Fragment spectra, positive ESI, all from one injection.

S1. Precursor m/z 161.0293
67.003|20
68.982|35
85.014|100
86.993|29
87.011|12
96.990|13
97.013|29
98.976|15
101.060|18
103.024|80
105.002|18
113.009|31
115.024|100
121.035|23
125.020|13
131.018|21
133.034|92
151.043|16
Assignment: Losses from the precursor: CO to 133.034, CH2O to 131.018, CH2O2 to 115.024, CH2O2 + H2O to 97.013. Observed at 17 s.

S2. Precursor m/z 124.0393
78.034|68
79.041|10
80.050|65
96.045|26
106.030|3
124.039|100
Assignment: Likely nicotinic acid, O=C(O)c1cccnc1 (C6H5NO2, [M+H]+). Likely class: Pyridines and derivatives. Confidence 0.89. Observed at 19 s.
Candidates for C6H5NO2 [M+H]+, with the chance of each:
- nicotinic acid, O=C(O)c1cccnc1 (0.89)
- something else (0.11)
Annotated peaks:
- 78.034 C5H4N+ loss of CH2O2
- 80.050 C5H6N+ loss of CO2
- 96.045 C5H6NO+ loss of CO
- 106.030 C6H4NO+ loss of H2O
- 124.039 C6H6NO2+ (precursor)

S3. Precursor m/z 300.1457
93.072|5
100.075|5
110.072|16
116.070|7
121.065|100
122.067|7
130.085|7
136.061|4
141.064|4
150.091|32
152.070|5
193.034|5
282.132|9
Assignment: Tentative composition C14H22NO6+. A better scan would help confirm this. Confidence 0.58. Observed at 30 s.
Annotated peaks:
- 100.075 C5H10NO+
- 116.070 C5H10NO2+
- 121.065 C8H9O+
- 130.085 C6H12NO2+
- 136.061 C4H10NO4+
- 150.091 C9H12NO+
- 152.070 C8H10NO2+
- 282.132 C14H20NO5+ loss of H2O

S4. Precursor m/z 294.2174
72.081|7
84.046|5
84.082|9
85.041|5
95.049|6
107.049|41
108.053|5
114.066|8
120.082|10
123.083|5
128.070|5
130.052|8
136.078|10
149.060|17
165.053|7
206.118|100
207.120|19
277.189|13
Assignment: Tentative composition C16H28N3O2+. Confidence 0.57. Observed at 34 s.
Candidates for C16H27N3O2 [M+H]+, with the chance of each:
- NCCCCNCCCNC(=O)CCc1ccc(O)cc1 (in silico) (0.14)
- something else (0.86)
Annotated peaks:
- 72.081 C4H10N+
- 84.046 C4H6NO+
- 84.082 C5H10N+
- 85.041 C3H5N2O+
- 95.049 C6H7O+
- 107.049 C7H7O+
- 114.066 C4H8N3O+
- 120.082 C8H10N+
- 128.070 C6H10NO2+
- 149.060 C9H9O2+
- 206.118 C12H16NO2+ loss of C4H12N2
- 277.189 C16H25N2O2+ loss of NH3

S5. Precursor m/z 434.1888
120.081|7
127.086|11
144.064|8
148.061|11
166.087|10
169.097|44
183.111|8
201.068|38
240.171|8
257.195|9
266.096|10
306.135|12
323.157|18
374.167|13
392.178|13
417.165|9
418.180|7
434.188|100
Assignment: C17H32N5O4S2+; most likely C17H31N5O4S2 as [M+H]+. No structure assigned. A better scan would help confirm this. Confidence 0.77. Observed at 39 s.
Annotated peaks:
- 120.081 C8H10N+
- 127.086 C6H11N2O+
- 144.064 C6H10NO3+
- 169.097 C8H13N2O2+
- 240.171 C12H22N3O2+
- 257.195 C12H25N4O2+
- 306.135 C14H20N5OS+
- 323.157 C12H27N4O2S2+
- 374.167 C15H28N5O2S2+ loss of C2H4O2
- 392.178 C15H30N5O3S2+ loss of C2H2O
- 417.165 C17H29N4O4S2+ loss of NH3
- 434.188 C17H32N5O4S2+ (precursor)

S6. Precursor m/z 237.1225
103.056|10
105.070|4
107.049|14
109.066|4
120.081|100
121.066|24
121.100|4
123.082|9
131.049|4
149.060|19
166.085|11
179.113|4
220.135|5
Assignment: C12H17N2O3+; most likely C12H16N2O3 as [M+H]+. No structure assigned. Likely class: Carboxylic acids and derivatives. A better scan would help confirm this. Confidence 0.92. Observed at 83 s.
Candidates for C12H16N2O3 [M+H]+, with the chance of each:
- 2-(ethylcarbamoylamino)-3-phenylpropanoic acid, CCNC(=O)NC(Cc1ccccc1)C(=O)O (0.13)
- Ala-phe, CC(N)C(=O)NC(Cc1ccccc1)C(=O)O (0.10)
- beta-Ala-Phe, NCCC(=O)NC(Cc1ccccc1)C(=O)O (0.04)
- something else (0.73)
Annotated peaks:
- 105.070 C8H9+
- 107.049 C7H7O+
- 120.081 C8H10N+
- 121.100 C9H13+
- 131.049 C9H7O+
- 149.060 C9H9O2+ loss of C3H8N2O
- 166.085 C9H12NO2+ loss of C3H5NO

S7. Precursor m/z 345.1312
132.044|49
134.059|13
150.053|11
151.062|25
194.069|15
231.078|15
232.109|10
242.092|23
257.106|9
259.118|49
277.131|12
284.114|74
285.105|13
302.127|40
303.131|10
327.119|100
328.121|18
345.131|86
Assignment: Losses from the precursor: H2O to 327.119, HNCO to 302.127. Ranked ion formulas (unconfirmed): C18H18N4NaO2+ (92% of fragment height); C14H22ClN4O4+ (92% of fragment height). Observed at 96 s.

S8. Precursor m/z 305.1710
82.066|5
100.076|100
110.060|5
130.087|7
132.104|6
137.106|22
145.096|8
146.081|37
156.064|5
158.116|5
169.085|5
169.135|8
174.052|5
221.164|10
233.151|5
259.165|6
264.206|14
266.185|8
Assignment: C13H25N2O6+; most likely C13H24N2O6 as [M+H]+. No structure assigned. Confidence 0.87. Observed at 106 s.
Annotated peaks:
- 82.066 C5H8N+
- 100.076 C5H10NO+
- 110.060 C6H8NO+
- 130.087 C6H12NO2+
- 137.106 C8H13N2+
- 145.096 C6H13N2O2+
- 146.081 C6H12NO3+
- 156.064 C7H10NO3+
- 158.116 C8H16NO2+
- 169.085 C9H13O3+
- 174.052 C10H8NO2+
- 233.151 C10H21N2O4+ loss of C3H4O2
- 259.165 C12H23N2O4+ loss of CH2O2

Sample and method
Source: Mus musculus
MS platform: maXis
Preparation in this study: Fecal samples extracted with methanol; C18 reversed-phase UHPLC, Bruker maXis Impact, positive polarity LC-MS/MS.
Material: feces
Extract: methanol
Method: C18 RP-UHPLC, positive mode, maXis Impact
Project: SEED Mouse Fecal
Keywords: mouse, fecal, SEED
Repository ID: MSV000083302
